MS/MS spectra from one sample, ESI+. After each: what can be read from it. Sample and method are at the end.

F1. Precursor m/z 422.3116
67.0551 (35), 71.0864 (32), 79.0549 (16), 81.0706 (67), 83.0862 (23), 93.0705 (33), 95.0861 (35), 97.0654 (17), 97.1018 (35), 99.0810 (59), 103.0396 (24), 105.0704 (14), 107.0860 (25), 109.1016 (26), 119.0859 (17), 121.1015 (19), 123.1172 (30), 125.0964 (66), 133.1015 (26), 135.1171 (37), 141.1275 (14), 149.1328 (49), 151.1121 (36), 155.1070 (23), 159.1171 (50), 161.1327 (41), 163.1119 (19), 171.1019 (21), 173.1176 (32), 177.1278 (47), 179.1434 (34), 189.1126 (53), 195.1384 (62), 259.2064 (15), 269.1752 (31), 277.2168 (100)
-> Probably MG 18:1;O3, C21H40O7, as [M+NH4]+. Retention 13.1 min.
Assigned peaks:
- 67.0551: C5H7+
- 71.0864: C5H11+
- 79.0549: C6H7+
- 81.0706: C6H9+
- 83.0862: C6H11+
- 93.0705: C7H9+
- 95.0861: C7H11+
- 97.0654: C6H9O+
- 97.1018: C7H13+
- 99.0810: C6H11O+
- 103.0396: C4H7O3+
- 105.0704: C8H9+
- 107.0860: C8H11+
- 109.1016: C8H13+
- 119.0859: C9H11+
- 121.1015: C9H13+
- 123.1172: C9H15+
- 125.0964: C8H13O+
- 133.1015: C10H13+
- 135.1171: C10H15+
- 141.1275: C9H17O+
- 149.1328: C11H17+
- 151.1121: C10H15O+
- 155.1070: C9H15O2+
- 159.1171: C12H15+
- 161.1327: C12H17+
- 163.1119: C11H15O+
- 171.1019: C9H15O3+
- 173.1176: C9H17O3+
- 177.1278: C12H17O+
- 179.1434: C12H19O+
- 189.1126: C9H17O4+
- 195.1384: C12H19O2+
- 259.2064: C18H27O+ loss of C3H17NO6
- 277.2168: C18H29O2+ loss of C3H15NO5

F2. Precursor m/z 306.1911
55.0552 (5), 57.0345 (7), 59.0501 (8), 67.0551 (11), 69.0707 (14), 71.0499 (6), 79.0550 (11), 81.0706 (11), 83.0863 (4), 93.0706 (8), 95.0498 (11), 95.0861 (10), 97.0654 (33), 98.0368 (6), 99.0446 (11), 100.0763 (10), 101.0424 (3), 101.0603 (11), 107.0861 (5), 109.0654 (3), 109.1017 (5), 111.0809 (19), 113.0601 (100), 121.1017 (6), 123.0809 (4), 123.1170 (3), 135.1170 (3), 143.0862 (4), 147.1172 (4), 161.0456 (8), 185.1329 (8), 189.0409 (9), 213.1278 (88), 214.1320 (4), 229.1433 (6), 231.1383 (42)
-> Ion formula probably C14H28NO6+. Retention 13.1 min.
Assigned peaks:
- 55.0552: C4H7+
- 57.0345: C3H5O+
- 59.0501: C3H7O+
- 67.0551: C5H7+
- 69.0707: C5H9+
- 71.0499: C4H7O+
- 79.0550: C6H7+
- 81.0706: C6H9+
- 93.0706: C7H9+
- 95.0498: C6H7O+
- 95.0861: C7H11+
- 97.0654: C6H9O+
- 99.0446: C5H7O2+
- 101.0603: C5H9O2+
- 107.0861: C8H11+ loss of C6H17NO6
- 109.1017: C8H13+ loss of C6H15NO6
- 111.0809: C7H11O+ loss of C7H17NO5
- 113.0601: C6H9O2+ loss of C8H19NO4
- 121.1017: C9H13+ loss of C5H15NO6
- 143.0862: C11H11+ loss of C3H17NO6
- 147.1172: C11H15+ loss of C3H13NO6
- 161.0456: C6H9O5+ loss of C8H19NO
- 229.1433: C12H21O4+ loss of C2H7NO2

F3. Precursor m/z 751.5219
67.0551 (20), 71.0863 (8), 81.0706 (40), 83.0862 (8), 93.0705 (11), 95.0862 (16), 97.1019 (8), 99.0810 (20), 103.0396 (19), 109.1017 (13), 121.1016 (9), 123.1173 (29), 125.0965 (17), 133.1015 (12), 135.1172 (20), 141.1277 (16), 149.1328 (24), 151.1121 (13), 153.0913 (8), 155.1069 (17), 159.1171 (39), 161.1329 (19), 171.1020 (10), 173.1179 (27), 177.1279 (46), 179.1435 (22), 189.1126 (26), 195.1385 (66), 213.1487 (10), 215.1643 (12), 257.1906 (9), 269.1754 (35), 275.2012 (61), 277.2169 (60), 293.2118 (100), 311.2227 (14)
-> Low-mass fragments fit 161.1329 C12H17+, 159.1171 C12H15+, 149.1328 C11H17+, 135.1172 C10H15+, 133.1015 C10H13+, 123.1173 C9H15+, 121.1016 C9H13+, 109.1017 C8H13+, 103.0396 C4H7O3+, 99.0810 C6H11O+, 97.1019 C7H13+, 95.0862 C7H11+, 93.0705 C7H9+, 83.0862 C6H11+, 81.0706 C6H9+, 71.0863 C5H11+, 67.0551 C5H7+. Candidate ion formulas, none certain: C39H75O13+ 0.47; C40H71N4O9+ 0.08. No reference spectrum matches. Retention 13.1 min.

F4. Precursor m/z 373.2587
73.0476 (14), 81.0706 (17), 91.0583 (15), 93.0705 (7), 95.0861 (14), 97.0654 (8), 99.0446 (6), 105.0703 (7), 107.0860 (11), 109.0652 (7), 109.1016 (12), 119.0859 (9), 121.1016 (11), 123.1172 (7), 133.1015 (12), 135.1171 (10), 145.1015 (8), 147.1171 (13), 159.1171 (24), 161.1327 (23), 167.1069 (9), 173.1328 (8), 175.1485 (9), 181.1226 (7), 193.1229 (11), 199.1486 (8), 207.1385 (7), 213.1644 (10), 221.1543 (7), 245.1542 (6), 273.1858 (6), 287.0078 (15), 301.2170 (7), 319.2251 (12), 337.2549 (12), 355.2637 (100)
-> Ion formula probably C20H37O6+. A better scan would help confirm this. Retention 13.1 min.

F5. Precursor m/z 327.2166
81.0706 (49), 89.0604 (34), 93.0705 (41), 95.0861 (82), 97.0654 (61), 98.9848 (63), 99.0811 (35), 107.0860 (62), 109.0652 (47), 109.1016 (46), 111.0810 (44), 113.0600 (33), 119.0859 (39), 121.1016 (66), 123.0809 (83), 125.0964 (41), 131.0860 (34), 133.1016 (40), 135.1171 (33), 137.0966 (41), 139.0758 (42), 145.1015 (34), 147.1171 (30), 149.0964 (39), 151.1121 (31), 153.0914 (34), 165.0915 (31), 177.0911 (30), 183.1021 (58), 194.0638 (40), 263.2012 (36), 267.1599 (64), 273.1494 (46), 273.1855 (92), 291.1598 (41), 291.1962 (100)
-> Ion formula probably C18H31O5+. Retention 13.1 min.
Chance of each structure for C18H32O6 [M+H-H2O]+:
- delta14-10-PhytoF, CCC(O)C=CC1OC(C(O)CCCCCCCC(=O)O)CC1O: 10%
- other: 90%
Assigned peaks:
- 81.0706: C6H9+
- 93.0705: C7H9+
- 95.0861: C7H11+
- 97.0654: C6H9O+
- 99.0811: C6H11O+
- 107.0860: C8H11+
- 109.0652: C7H9O+
- 109.1016: C8H13+
- 111.0810: C7H11O+
- 113.0600: C6H9O2+
- 119.0859: C9H11+
- 121.1016: C9H13+
- 123.0809: C8H11O+
- 125.0964: C8H13O+
- 131.0860: C10H11+ loss of C8H20O5
- 133.1016: C10H13+ loss of C8H18O5
- 135.1171: C10H15+ loss of C8H16O5
- 137.0966: C9H13O+ loss of C9H18O4
- 139.0758: C8H11O2+ loss of C10H20O3
- 145.1015: C11H13+ loss of C7H18O5
- 147.1171: C11H15+ loss of C7H16O5
- 149.0964: C10H13O+ loss of C8H18O4
- 151.1121: C10H15O+ loss of C8H16O4
- 153.0914: C9H13O2+ loss of C9H18O3
- 165.0915: C10H13O2+ loss of C8H18O3
- 177.0911: C11H13O2+ loss of C7H18O3
- 183.1021: C10H15O3+ loss of C8H16O2
- 263.2012: C17H27O2+ loss of CH2O2 + H2O
- 267.1599: C15H23O4+ loss of C3H8O
- 273.1855: C18H25O2+ loss of 3 H2O
- 291.1962: C18H27O3+ loss of 2 H2O

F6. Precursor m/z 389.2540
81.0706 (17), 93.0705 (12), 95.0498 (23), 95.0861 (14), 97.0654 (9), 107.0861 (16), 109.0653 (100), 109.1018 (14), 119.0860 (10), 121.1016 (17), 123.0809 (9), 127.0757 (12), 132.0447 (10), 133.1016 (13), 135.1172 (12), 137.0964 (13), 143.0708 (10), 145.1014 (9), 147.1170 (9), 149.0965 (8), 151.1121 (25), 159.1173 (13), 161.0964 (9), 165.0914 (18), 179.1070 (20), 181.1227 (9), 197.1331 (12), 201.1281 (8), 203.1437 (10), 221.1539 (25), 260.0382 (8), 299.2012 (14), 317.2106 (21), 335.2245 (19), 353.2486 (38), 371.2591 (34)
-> Ion formula probably C20H37O7+. Another ion of the same compound would help confirm this. Retention 13.1 min.
Assigned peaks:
- 81.0706: C6H9+
- 93.0705: C7H9+
- 95.0498: C6H7O+
- 95.0861: C7H11+
- 97.0654: C6H9O+
- 107.0861: C8H11+
- 109.0653: C7H9O+
- 109.1018: C8H13+
- 119.0860: C9H11+
- 121.1016: C9H13+
- 123.0809: C8H11O+
- 127.0757: C7H11O2+
- 133.1016: C10H13+
- 135.1172: C10H15+
- 137.0964: C9H13O+
- 143.0708: C7H11O3+
- 145.1014: C11H13+
- 147.1170: C11H15+
- 149.0965: C10H13O+
- 151.1121: C10H15O+
- 159.1173: C12H15+
- 161.0964: C11H13O+
- 165.0914: C10H13O2+
- 179.1070: C11H15O2+
- 181.1227: C11H17O2+
- 197.1331: C15H17+ loss of C5H20O7
- 201.1281: C14H17O+ loss of C6H20O6
- 203.1437: C14H19O+ loss of C6H18O6
- 299.2012: C20H27O2+ loss of H10O5
- 335.2245: C20H31O4+ loss of 3 H2O

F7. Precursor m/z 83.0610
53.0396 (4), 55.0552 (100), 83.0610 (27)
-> Likely formula C4H6N2 ([M+H]+, ion C4H7N2+). Retention 13.2 min.

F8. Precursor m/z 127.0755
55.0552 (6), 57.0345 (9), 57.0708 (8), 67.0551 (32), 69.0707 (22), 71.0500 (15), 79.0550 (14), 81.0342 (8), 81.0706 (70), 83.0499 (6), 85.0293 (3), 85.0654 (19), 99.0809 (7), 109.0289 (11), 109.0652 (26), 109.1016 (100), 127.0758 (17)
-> Likely formula C7H10O2 ([M+H]+, ion C7H11O2+). Retention 13.2 min.
Assigned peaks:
- 55.0552: C4H7+ loss of C3H4O2
- 57.0345: C3H5O+ loss of C4H6O
- 57.0708: C4H9+ loss of C3H2O2
- 67.0551: C5H7+ loss of C2H4O2
- 69.0707: C5H9+ loss of C2H2O2
- 71.0500: C4H7O+ loss of C3H4O
- 79.0550: C6H7+ loss of CH4O2
- 81.0342: C5H5O+ loss of C2H6O
- 81.0706: C6H9+ loss of CH2O2
- 83.0499: C5H7O+ loss of C2H4O
- 85.0654: C5H9O+ loss of C2H2O
- 99.0809: C6H11O+ loss of CO
- 109.0652: C7H9O+ loss of H2O
- 127.0758: C7H11O2+ precursor

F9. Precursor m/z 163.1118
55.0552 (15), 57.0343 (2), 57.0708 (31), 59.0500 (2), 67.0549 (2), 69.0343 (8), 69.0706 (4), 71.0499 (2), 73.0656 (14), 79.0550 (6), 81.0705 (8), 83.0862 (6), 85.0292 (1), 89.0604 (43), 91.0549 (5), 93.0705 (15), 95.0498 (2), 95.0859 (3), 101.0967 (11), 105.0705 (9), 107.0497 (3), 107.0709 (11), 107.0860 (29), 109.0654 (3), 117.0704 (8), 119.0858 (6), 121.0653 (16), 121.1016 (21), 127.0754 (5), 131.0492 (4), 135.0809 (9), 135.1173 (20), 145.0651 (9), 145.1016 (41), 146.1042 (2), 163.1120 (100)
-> Composition C11H15O+; not identified further. Retention 13.2 min.
Assigned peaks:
- 55.0552: C4H7+ loss of C7H8O
- 57.0708: C4H9+ loss of C7H6O
- 67.0549: C5H7+ loss of C6H8O
- 69.0343: C4H5O+ loss of C7H10
- 69.0706: C5H9+ loss of C6H6O
- 71.0499: C4H7O+ loss of C7H8
- 73.0656: C4H9O+ loss of C7H6
- 79.0550: C6H7+ loss of C5H8O
- 81.0705: C6H9+ loss of C5H6O
- 83.0862: C6H11+ loss of C5H4O
- 91.0549: C7H7+ loss of C4H8O
- 93.0705: C7H9+ loss of C4H6O
- 95.0498: C6H7O+ loss of C5H8
- 95.0859: C7H11+ loss of C4H4O
- 105.0705: C8H9+ loss of C3H6O
- 107.0497: C7H7O+ loss of C4H8
- 107.0860: C8H11+ loss of C3H4O
- 109.0654: C7H9O+ loss of C4H6
- 117.0704: C9H9+ loss of C2H6O
- 119.0858: C9H11+ loss of C2H4O
- 121.0653: C8H9O+ loss of C3H6
- 121.1016: C9H13+ loss of C2H2O
- 135.0809: C9H11O+ loss of C2H4
- 135.1173: C10H15+ loss of CO
- 145.1016: C11H13+ loss of H2O
- 163.1120: C11H15O+ precursor

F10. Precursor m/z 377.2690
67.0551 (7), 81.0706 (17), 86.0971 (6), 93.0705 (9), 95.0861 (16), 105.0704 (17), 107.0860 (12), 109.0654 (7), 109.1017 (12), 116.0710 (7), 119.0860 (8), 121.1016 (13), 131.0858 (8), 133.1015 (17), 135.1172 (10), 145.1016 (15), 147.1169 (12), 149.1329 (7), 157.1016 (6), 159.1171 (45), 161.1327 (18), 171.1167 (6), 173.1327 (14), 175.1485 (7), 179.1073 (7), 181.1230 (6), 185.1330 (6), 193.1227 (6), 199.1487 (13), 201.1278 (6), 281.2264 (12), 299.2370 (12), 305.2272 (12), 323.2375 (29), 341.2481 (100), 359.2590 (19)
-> [M+H-H2O]+ of C23H38O5; best candidate, uncertain: Norcholic acid, CC(CC(=O)O)C1CCC2C3C(O)CC4CC(O)CCC4(C)C3CC(O)C12C. Likely class: Steroids and steroid derivatives. Retention 13.2 min.
Chance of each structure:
- Norcholic acid, CC(CC(=O)O)C1CCC2C3C(O)CC4CC(O)CCC4(C)C3CC(O)C12C as [M+H-H2O]+: 56%
- Noravicholic acid, CC(CC(=O)O)C1C(O)CC2C3C(O)CC4CC(O)CCC4(C)C3CCC21C as [M+H-H2O]+: 6%
- CC(CC(=O)O)C1CCC2C3C=CC4CC(O)CCC4(C)C3CC(O)C12C as [M+H]+: 5%
- Norhyocholic acid, CC(CC(=O)O)C1CCC2C3C(O)C(O)C4CC(O)CCC4(C)C3CCC12C as [M+H-H2O]+: 3%
- other: 30%
Assigned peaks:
- 67.0551: C5H7+
- 81.0706: C6H9+
- 93.0705: C7H9+
- 95.0861: C7H11+
- 105.0704: C8H9+
- 107.0860: C8H11+
- 109.0654: C7H9O+
- 109.1017: C8H13+
- 119.0860: C9H11+
- 121.1016: C9H13+
- 131.0858: C10H11+
- 133.1015: C10H13+
- 135.1172: C10H15+
- 145.1016: C11H13+
- 147.1169: C11H15+
- 149.1329: C11H17+
- 157.1016: C12H13+
- 159.1171: C12H15+
- 161.1327: C12H17+
- 171.1167: C13H15+
- 173.1327: C13H17+
- 175.1485: C13H19+
- 179.1073: C11H15O2+ loss of C12H22O2
- 181.1230: C11H17O2+ loss of C12H20O2
- 185.1330: C14H17+ loss of C9H20O4
- 193.1227: C12H17O2+ loss of C11H20O2
- 199.1487: C15H19+ loss of C8H18O4
- 201.1278: C14H17O+ loss of C9H20O3
- 281.2264: C21H29+ loss of C2H8O4
- 299.2370: C21H31O+ loss of C2H6O3
- 305.2272: C23H29+ loss of H8O4
- 323.2375: C23H31O+ loss of 3 H2O
- 341.2481: C23H33O2+ loss of 2 H2O
- 359.2590: C23H35O3+ loss of H2O

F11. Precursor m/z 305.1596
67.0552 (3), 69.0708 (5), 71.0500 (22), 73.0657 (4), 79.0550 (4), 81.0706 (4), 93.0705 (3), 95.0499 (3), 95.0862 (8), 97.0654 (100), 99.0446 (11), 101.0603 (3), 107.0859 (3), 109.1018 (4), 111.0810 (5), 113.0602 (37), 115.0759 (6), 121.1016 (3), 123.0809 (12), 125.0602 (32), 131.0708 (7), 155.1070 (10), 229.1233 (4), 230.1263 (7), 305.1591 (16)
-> Ion formula probably C14H25O7+. Retention 13.2 min.
Assigned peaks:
- 69.0708: C5H9+
- 71.0500: C4H7O+
- 79.0550: C6H7+
- 81.0706: C6H9+
- 95.0862: C7H11+
- 97.0654: C6H9O+
- 99.0446: C5H7O2+
- 111.0810: C7H11O+ loss of C7H14O6
- 113.0602: C6H9O2+ loss of C8H16O5
- 115.0759: C6H11O2+ loss of C8H14O5
- 123.0809: C8H11O+ loss of C6H14O6
- 125.0602: C7H9O2+ loss of C7H16O5
- 131.0708: C6H11O3+ loss of C8H14O4
- 155.1070: C9H15O2+ loss of C5H10O5
- 305.1591: C14H25O7+ precursor

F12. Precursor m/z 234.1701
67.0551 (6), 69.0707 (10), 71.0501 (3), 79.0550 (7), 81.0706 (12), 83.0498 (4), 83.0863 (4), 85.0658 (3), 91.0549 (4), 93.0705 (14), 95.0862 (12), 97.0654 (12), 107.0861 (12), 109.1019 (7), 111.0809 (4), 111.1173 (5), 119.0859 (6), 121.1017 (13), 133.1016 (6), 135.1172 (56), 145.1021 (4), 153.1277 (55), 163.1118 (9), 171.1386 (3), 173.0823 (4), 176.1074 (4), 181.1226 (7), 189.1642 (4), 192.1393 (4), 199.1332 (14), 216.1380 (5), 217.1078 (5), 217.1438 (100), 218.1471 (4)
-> [M+NH4]+ of C11H20O4; best candidate, uncertain: Undecanedioic acid, O=C(O)CCCCCCCCCC(=O)O. Retention 13.2 min.
Chance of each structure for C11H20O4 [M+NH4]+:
- Undecanedioic acid, O=C(O)CCCCCCCCCC(=O)O: 65%
- other: 35%
Assigned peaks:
- 67.0551: C5H7+ loss of C6H17NO4
- 69.0707: C5H9+ loss of C6H15NO4
- 79.0550: C6H7+ loss of C5H17NO4
- 81.0706: C6H9+ loss of C5H15NO4
- 83.0863: C6H11+ loss of C5H13NO4
- 93.0705: C7H9+ loss of C4H15NO4
- 95.0862: C7H11+ loss of C4H13NO4
- 97.0654: C6H9O+ loss of C5H15NO3
- 107.0861: C8H11+ loss of C3H13NO4
- 109.1019: C8H13+ loss of C3H11NO4
- 111.1173: C8H15+ loss of C3H9NO4
- 119.0859: C9H11+ loss of C2H13NO4
- 121.1017: C9H13+ loss of C2H11NO4
- 133.1016: C10H13+ loss of CH11NO4
- 135.1172: C10H15+ loss of CH9NO4
- 145.1021: C11H13+ loss of H11NO4
- 153.1277: C10H17O+ loss of CH7NO3
- 163.1118: C11H15O+ loss of H9NO3
- 181.1226: C11H17O2+ loss of 2 H2O + NH3
- 199.1332: C11H19O3+ loss of H2O + NH3
- 217.1438: C11H21O4+ loss of NH3

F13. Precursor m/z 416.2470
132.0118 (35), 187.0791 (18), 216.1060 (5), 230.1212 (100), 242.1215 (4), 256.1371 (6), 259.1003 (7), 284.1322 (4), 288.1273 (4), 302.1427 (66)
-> Ion formula probably C21H38NO5S+. The call may need more than this one scan. Retention 13.2 min.
Assigned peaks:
- 132.0118: C4H6NO2S+
- 187.0791: C9H15O2S+
- 216.1060: C10H18NO2S+
- 230.1212: C11H20NO2S+ loss of C10H18O3
- 256.1371: C13H22NO2S+ loss of C8H16O3
- 259.1003: C12H19O4S+ loss of C9H19NO
- 288.1273: C13H22NO4S+ loss of C8H16O
- 302.1427: C14H24NO4S+ loss of C7H14O

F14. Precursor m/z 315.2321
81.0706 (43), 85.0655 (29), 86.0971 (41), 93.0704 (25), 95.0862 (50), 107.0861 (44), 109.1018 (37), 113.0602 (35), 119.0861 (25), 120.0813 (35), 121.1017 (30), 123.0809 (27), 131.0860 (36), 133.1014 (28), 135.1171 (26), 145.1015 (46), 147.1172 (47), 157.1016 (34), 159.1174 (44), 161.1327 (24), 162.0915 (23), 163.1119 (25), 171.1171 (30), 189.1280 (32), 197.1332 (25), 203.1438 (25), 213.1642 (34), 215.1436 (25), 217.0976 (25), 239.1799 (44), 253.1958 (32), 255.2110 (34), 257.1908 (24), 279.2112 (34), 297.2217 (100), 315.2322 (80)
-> Neutral losses: H2O to 297.2217, 2 H2O to 279.2112, C2H4O2 to 255.2110. Low-mass fragments fit 171.1171 C13H15+, 161.1327 C12H17+, 159.1174 C12H15+, 157.1016 C12H13+, 147.1172 C11H15+, 145.1015 C11H13+, 135.1171 C10H15+, 133.1014 C10H13+, 131.0860 C10H11+, 123.0809 C8H11O+, 121.1017 C9H13+, 119.0861 C9H11+, 113.0602 C6H9O2+, 109.1018 C8H13+, 107.0861 C8H11+, 95.0862 C7H11+, 93.0704 C7H9+, 86.0971 C5H12N+, 85.0655 C5H9O+, 81.0706 C6H9+. Commonly read as 86.0971 (leucine or isoleucine immonium), though other structures fit. Formula: undetermined. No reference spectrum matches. Retention 13.2 min.

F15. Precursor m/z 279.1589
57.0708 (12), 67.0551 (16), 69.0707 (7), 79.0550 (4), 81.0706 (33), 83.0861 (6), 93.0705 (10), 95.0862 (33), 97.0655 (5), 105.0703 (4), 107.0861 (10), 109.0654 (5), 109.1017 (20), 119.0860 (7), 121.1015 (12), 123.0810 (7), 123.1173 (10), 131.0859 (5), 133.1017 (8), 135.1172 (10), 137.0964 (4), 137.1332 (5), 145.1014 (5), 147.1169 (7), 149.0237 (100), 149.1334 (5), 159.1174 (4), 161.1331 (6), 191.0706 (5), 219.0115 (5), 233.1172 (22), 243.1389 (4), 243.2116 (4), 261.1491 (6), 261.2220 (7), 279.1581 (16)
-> Tentatively Dibutyl phthalate, CCCCOC(=O)c1ccccc1C(=O)OCCCC or a related isomer (C16H22O4, [M+H]+). Likely class: Benzene and substituted derivatives. Retention 13.3 min.
Chance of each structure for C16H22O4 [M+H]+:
- Dibutyl phthalate, CCCCOC(=O)c1ccccc1C(=O)OCCCC: 64%
- Diisobutyl phthalate, CC(C)COC(=O)c1ccccc1C(=O)OCC(C)C: 6%
- other: 30%
Assigned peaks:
- 57.0708: C4H9+
- 67.0551: C5H7+
- 69.0707: C5H9+
- 79.0550: C6H7+
- 81.0706: C6H9+ loss of C10H14O4
- 83.0861: C6H11+ loss of C10H12O4
- 93.0705: C7H9+ loss of C9H14O4
- 95.0862: C7H11+ loss of C9H12O4
- 97.0655: C6H9O+ loss of C10H14O3
- 105.0703: C8H9+ loss of C8H14O4
- 107.0861: C8H11+ loss of C8H12O4
- 109.0654: C7H9O+ loss of C9H14O3
- 109.1017: C8H13+ loss of C8H10O4
- 119.0860: C9H11+ loss of C7H12O4
- 121.1015: C9H13+ loss of C7H10O4
- 123.0810: C8H11O+ loss of C8H12O3
- 123.1173: C9H15+ loss of C7H8O4
- 131.0859: C10H11+ loss of C6H12O4
- 133.1017: C10H13+ loss of C6H10O4
- 135.1172: C10H15+ loss of C6H8O4
- 137.0964: C9H13O+ loss of C7H10O3
- 137.1332: C10H17+ loss of C6H6O4
- 145.1014: C11H13+ loss of C5H10O4
- 147.1169: C11H15+ loss of C5H8O4
- 149.0237: C8H5O3+ loss of C8H18O
- 149.1334: C11H17+ loss of C5H6O4
- 159.1174: C12H15+ loss of C4H8O4
- 161.1331: C12H17+ loss of C4H6O4
- 191.0706: C11H11O3+ loss of C5H12O
- 233.1172: C14H17O3+ loss of C2H6O
- 243.1389: C16H19O2+ loss of 2 H2O
- 261.1491: C16H21O3+ loss of H2O
- 279.1581: C16H23O4+ precursor

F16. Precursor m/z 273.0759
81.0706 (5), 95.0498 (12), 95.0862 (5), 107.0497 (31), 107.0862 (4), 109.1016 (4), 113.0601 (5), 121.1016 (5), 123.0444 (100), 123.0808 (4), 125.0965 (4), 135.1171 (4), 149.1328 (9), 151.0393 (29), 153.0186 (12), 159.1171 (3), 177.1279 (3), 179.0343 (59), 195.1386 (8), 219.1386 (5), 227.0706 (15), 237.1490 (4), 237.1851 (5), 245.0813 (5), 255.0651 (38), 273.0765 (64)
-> Tentatively BIDD:ER0071, O=C1c2c(O)cc(O)cc2OCC1c1ccc(O)cc1 or a related isomer (C15H12O5, [M+H]+). Retention 13.3 min.
Chance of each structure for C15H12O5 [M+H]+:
- BIDD:ER0071, O=C1c2c(O)cc(O)cc2OCC1c1ccc(O)cc1: 34%
- 6-Hydroxydihydrodaidzein, O=C1c2cc(O)c(O)cc2OCC1c1ccc(O)cc1: 19%
- 6,7-dihydroxy-3-(4-hydroxyphenyl)-3,4-dihydrochromen-2-one, O=C1Oc2cc(O)c(O)cc2CC1c1ccc(O)cc1: 9%
- 7,8-dihydroxy-3-(4-hydroxyphenyl)-3,4-dihydrochromen-2-one, O=C1Oc2c(ccc(O)c2O)CC1c1ccc(O)cc1: 7%
- 8-Hydroxydihydrodaidzein, O=C1c2ccc(O)c(O)c2OCC1c1ccc(O)cc1: 7%
- other: 24%
Assigned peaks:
- 95.0498: C6H7O+ loss of C9H6O4
- 107.0497: C7H7O+ loss of C8H6O4
- 123.0444: C7H7O2+ loss of C8H6O3
- 151.0393: C8H7O3+ loss of C7H6O2
- 153.0186: C7H5O4+ loss of C8H8O
- 179.0343: C9H7O4+ loss of C6H6O
- 227.0706: C14H11O3+ loss of CH2O2
- 245.0813: C14H13O4+ loss of CO
- 255.0651: C15H11O4+ loss of H2O
- 273.0765: C15H13O5+ precursor

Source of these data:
Source given for the study: C57BL/6
Instrument: Q-Exactive
Study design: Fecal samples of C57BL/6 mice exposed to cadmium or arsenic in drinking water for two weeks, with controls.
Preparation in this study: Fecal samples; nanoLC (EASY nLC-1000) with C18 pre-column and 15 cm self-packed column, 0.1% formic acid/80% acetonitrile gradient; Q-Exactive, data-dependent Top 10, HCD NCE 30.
Method: nanoLC Q-Exactive positive DDA
Title: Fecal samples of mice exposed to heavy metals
